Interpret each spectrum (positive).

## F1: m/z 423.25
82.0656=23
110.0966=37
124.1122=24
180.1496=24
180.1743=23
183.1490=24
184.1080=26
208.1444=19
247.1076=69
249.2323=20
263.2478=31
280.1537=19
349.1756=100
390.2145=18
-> Fragments with one fitting formula: 124.1122 C8H14N+, 110.0966 C7H12N+, 82.0656 C5H8N+. Eluted at 4.6 min.

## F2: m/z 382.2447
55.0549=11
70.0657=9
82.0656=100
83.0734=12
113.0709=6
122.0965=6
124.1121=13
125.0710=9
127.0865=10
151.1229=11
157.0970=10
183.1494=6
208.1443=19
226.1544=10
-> Fragments with one fitting formula: 151.1229 C9H15N2+, 125.0710 C6H9N2O+, 124.1121 C8H14N+, 122.0965 C8H12N+, 113.0709 C5H9N2O+, 82.0656 C5H8N+, 70.0657 C4H8N+, 55.0549 C4H7+. Eluted at 4.6 min.

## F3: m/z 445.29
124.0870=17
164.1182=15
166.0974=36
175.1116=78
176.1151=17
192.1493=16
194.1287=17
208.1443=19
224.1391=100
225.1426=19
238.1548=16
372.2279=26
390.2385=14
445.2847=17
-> Fragments with one fitting formula: 166.0974 C8H12N3O+, 164.1182 C9H14N3+, 124.0870 C6H10N3+. Eluted at 4.3 min.

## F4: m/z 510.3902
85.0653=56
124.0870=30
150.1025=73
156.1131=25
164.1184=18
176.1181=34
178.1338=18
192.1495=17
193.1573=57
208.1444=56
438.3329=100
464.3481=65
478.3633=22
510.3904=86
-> Fragments with one fitting formula: 164.1184 C9H14N3+, 156.1131 C7H14N3O+, 150.1025 C8H12N3+, 124.0870 C6H10N3+, 85.0653 C5H9O+. Eluted at 4.3 min.

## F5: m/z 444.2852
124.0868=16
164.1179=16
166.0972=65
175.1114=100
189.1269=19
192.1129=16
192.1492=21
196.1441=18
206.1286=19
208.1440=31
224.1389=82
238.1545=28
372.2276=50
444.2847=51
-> Fragments with one fitting formula: 166.0972 C8H12N3O+, 164.1179 C9H14N3+, 124.0868 C6H10N3+. Eluted at 4.4 min.

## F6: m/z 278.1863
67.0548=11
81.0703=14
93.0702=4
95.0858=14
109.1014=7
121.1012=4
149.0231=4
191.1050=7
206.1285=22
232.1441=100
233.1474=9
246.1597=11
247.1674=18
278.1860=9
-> Fragments with one fitting formula: 109.1014 C8H13+, 95.0858 C7H11+, 81.0703 C6H9+, 67.0548 C5H7+. Eluted at 4.5 min.

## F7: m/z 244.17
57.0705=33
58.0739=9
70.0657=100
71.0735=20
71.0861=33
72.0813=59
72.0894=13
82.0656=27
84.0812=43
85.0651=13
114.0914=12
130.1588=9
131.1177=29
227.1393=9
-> Fragments with one fitting formula: 114.0914 C6H12NO+, 85.0651 C5H9O+, 84.0812 C5H10N+, 82.0656 C5H8N+, 72.0813 C4H10N+, 71.0861 C5H11+, 70.0657 C4H8N+, 57.0705 C4H9+. Eluted at 4.5 min.

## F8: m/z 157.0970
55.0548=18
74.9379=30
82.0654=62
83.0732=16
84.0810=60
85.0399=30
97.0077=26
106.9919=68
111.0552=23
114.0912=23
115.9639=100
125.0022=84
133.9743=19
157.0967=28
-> Fragments with one fitting formula: 111.0552 C5H7N2O+, 85.0399 C3H5N2O+, 84.0810 C5H10N+, 82.0654 C5H8N+, 55.0548 C4H7+. Eluted at 4.4 min.

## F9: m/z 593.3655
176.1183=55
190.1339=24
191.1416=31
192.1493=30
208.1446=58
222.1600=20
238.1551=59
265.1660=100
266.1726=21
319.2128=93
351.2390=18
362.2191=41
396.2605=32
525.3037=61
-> No confident match or formula. Eluted at 4.3 min.

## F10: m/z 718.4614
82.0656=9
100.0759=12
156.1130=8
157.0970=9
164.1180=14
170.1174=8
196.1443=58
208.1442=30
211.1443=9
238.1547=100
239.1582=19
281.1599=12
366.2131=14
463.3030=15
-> Fragments with one fitting formula: 164.1180 C9H14N3+, 156.1130 C7H14N3O+, 100.0759 C5H10NO+, 82.0656 C5H8N+. Eluted at 4.4 min.

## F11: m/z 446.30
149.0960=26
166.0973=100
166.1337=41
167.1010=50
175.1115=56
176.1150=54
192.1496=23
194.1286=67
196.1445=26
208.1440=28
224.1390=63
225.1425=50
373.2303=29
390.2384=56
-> Fragments with one fitting formula: 166.1337 C9H16N3+, 166.0973 C8H12N3O+. Eluted at 4.4 min.

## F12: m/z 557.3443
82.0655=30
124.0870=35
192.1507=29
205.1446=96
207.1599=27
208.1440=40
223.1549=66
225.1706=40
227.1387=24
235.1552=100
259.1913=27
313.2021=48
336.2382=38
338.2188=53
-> Fragments with one fitting formula: 124.0870 C6H10N3+, 82.0655 C5H8N+. Eluted at 4.5 min.

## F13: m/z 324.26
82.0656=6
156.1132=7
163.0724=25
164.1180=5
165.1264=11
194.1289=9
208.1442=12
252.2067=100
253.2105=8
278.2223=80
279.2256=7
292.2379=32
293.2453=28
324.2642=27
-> Fragments with one fitting formula: 82.0656 C5H8N+. Eluted at 4.5 min.

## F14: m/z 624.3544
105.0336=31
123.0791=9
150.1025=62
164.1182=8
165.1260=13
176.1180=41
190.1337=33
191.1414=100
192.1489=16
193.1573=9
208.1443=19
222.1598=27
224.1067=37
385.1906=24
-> Fragments with one fitting formula: 164.1182 C9H14N3+, 150.1025 C8H12N3+. Eluted at 4.4 min.

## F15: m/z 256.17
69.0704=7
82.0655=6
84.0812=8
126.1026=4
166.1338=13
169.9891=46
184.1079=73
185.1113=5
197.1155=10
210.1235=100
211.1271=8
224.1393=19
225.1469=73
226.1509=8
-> Fragments with one fitting formula: 84.0812 C5H10N+, 82.0655 C5H8N+, 69.0704 C5H9+. Eluted at 4.4 min.

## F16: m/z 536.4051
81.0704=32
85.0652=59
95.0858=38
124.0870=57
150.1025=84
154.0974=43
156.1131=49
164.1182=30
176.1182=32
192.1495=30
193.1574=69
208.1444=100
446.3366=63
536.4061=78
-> Fragments with one fitting formula: 164.1182 C9H14N3+, 156.1131 C7H14N3O+, 154.0974 C7H12N3O+, 150.1025 C8H12N3+, 124.0870 C6H10N3+, 95.0858 C7H11+, 85.0652 C5H9O+, 81.0704 C6H9+. Eluted at 4.6 min.

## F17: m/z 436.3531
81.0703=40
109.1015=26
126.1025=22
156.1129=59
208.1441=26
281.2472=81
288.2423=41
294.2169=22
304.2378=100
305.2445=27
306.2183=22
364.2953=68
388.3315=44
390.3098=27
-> Fragments with one fitting formula: 156.1129 C7H14N3O+, 126.1025 C6H12N3+, 109.1015 C8H13+, 81.0703 C6H9+. Eluted at 4.5 min.

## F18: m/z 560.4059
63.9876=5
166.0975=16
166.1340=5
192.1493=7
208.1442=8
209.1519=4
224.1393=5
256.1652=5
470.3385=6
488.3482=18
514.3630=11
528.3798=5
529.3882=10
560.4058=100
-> Fragments with one fitting formula: 166.1340 C9H16N3+, 166.0975 C8H12N3O+. Eluted at 4.6 min.

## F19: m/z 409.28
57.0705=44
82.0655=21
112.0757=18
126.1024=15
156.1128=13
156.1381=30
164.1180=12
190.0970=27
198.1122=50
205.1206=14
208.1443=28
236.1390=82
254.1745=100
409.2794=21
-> Fragments with one fitting formula: 164.1180 C9H14N3+, 156.1128 C7H14N3O+, 126.1024 C6H12N3+, 82.0655 C5H8N+, 57.0705 C4H9+. Eluted at 4.4 min.

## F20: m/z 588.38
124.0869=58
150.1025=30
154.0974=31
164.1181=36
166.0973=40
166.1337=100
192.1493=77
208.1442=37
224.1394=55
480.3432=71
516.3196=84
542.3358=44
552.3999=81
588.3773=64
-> Fragments with one fitting formula: 166.1337 C9H16N3+, 166.0973 C8H12N3O+, 164.1181 C9H14N3+, 154.0974 C7H12N3O+, 150.1025 C8H12N3+, 124.0869 C6H10N3+. Eluted at 4.6 min.

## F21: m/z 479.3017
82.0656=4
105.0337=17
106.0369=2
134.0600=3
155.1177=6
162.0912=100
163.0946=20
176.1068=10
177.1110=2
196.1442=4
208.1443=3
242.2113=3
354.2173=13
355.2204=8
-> Unknown. Eluted at 4.4 min.

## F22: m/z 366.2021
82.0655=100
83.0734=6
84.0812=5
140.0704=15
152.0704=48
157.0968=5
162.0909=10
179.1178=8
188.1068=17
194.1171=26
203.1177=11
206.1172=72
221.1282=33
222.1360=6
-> Fragments with one fitting formula: 84.0812 C5H10N+, 82.0655 C5H8N+. Eluted at 4.4 min.

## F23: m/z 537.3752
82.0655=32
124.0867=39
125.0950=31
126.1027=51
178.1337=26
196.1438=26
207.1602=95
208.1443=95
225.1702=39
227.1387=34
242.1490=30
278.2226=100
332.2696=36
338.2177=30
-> Fragments with one fitting formula: 126.1027 C6H12N3+, 124.0867 C6H10N3+, 82.0655 C5H8N+. Eluted at 4.4 min.

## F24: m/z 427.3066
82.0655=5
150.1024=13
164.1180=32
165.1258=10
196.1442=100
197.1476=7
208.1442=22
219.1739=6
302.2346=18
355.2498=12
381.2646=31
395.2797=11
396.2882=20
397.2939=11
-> Fragments with one fitting formula: 164.1180 C9H14N3+, 150.1024 C8H12N3+, 82.0655 C5H8N+. Eluted at 4.5 min.

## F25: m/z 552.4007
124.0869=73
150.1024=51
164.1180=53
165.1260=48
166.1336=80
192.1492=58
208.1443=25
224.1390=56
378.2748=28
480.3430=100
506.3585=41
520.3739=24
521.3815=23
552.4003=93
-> Fragments with one fitting formula: 166.1336 C9H16N3+, 164.1180 C9H14N3+, 150.1024 C8H12N3+, 124.0869 C6H10N3+. Eluted at 4.6 min.

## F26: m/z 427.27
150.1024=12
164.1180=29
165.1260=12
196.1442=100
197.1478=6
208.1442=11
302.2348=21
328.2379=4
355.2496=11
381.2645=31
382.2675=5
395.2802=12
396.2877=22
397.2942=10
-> Fragments with one fitting formula: 164.1180 C9H14N3+, 150.1024 C8H12N3+. Eluted at 4.5 min.

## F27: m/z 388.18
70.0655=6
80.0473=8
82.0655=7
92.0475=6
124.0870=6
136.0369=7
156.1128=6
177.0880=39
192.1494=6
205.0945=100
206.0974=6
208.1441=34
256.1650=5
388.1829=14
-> Fragments with one fitting formula: 156.1128 C7H14N3O+, 124.0870 C6H10N3+, 82.0655 C5H8N+, 70.0655 C4H8N+. Eluted at 4.4 min.

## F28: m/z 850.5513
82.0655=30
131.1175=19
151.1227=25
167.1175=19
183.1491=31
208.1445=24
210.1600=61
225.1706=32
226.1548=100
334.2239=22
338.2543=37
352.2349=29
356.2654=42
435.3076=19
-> Fragments with one fitting formula: 151.1227 C9H15N2+, 82.0655 C5H8N+. Eluted at 4.5 min.

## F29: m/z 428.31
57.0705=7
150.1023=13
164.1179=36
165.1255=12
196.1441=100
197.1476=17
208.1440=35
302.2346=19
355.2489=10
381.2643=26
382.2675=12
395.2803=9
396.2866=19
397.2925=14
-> Fragments with one fitting formula: 164.1179 C9H14N3+, 150.1023 C8H12N3+, 57.0705 C4H9+. Eluted at 4.5 min.

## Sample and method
Organism: Euphorbiaceae
Acquired on: Q-Exactive Plus
Preparation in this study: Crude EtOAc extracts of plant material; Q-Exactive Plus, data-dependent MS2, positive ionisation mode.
Setting: New Caledonia
Extract: ethyl acetate
Method: Q-Exactive Plus, ddMS2, positive mode
Material: plant crude extract
Study: New Caledonian Euphorbiaceae part1
Keywords: euphorbiaceae, new-caledonia
MassIVE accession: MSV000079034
